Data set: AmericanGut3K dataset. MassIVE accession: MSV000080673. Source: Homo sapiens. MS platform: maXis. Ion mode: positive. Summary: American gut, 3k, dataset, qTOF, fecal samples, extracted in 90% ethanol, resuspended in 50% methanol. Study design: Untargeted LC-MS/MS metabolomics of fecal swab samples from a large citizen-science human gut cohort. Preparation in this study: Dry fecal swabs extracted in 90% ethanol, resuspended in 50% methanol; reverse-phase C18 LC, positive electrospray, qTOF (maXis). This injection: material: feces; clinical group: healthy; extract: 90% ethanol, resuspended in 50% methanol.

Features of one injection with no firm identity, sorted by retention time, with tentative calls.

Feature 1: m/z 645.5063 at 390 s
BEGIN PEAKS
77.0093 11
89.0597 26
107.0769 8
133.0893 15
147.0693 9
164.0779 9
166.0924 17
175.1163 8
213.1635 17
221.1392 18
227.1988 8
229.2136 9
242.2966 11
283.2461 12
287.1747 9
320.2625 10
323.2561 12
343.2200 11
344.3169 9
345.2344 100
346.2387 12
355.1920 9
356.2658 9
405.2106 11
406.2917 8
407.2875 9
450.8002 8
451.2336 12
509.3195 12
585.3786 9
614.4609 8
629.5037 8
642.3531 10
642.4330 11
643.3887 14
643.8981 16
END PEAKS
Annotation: Fragments with one fitting formula: 89.0597 C4H9O2+. Possible markers: 89.0597 (polyethylene glycol unit). No confident formula. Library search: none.

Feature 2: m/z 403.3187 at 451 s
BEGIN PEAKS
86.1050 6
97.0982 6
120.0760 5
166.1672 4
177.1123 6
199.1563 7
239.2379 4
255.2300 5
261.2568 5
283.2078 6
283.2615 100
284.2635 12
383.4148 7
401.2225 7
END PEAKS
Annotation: Ranked ion formulas (unconfirmed): C26H43O3+ (39% of fragment height). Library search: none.

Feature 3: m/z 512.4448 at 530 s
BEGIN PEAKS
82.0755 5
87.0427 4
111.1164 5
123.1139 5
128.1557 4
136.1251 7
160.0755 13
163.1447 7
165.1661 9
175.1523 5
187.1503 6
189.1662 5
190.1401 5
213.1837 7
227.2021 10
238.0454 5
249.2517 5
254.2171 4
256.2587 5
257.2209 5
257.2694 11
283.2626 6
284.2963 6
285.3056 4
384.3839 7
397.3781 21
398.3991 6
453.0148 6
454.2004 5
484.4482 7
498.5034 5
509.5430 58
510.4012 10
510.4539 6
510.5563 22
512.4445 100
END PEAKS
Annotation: Mass differences fit CO to 484.4482. Fragments with one fitting formula: 111.1164 C8H15+. No confident formula. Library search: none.

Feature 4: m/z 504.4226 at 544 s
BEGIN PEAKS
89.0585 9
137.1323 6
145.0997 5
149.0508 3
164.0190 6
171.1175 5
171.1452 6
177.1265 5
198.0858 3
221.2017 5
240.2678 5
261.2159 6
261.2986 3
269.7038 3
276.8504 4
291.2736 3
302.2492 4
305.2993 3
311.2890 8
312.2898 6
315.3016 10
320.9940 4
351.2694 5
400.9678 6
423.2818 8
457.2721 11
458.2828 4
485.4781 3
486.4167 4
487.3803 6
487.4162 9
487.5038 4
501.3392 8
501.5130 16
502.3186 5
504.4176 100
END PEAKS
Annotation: Fragments with one fitting formula: 171.1175 C13H15+, 137.1323 C10H17+, 89.0585 C4H9O2+. Possible markers: 89.0585 (polyethylene glycol unit). No confident formula. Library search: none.

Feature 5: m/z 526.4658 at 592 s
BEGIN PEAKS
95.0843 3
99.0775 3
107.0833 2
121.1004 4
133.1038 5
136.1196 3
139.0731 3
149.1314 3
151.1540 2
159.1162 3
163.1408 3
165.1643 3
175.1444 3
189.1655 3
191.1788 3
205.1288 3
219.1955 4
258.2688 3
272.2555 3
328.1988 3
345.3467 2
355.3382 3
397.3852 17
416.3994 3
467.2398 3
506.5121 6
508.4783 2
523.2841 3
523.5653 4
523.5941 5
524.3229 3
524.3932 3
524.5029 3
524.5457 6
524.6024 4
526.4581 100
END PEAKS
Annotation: Fragments with one fitting formula: 165.1643 C12H21+, 159.1162 C12H15+, 149.1314 C11H17+, 121.1004 C9H13+. No confident formula. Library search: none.

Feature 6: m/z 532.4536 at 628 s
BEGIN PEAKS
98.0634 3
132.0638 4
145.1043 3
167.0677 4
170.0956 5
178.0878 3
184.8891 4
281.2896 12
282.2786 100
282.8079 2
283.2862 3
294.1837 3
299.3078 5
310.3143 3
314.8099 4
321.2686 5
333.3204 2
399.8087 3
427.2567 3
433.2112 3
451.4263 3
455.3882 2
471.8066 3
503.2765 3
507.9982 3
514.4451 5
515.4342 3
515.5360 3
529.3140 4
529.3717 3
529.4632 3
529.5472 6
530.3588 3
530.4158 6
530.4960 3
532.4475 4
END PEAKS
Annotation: Ranked ion formulas (unconfirmed): C30H62NO6+ (29% of fragment height); C37H58NO+ (28% of fragment height); C34H62NOS+ (37% of fragment height). Top candidate: [M+H]+ of C30H61NO6. Assuming C30H62NO6+: fragment formulas: 514.4451 C30H60NO5+, 282.2786 C18H36NO+, 170.0956 C12H12N+. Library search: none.
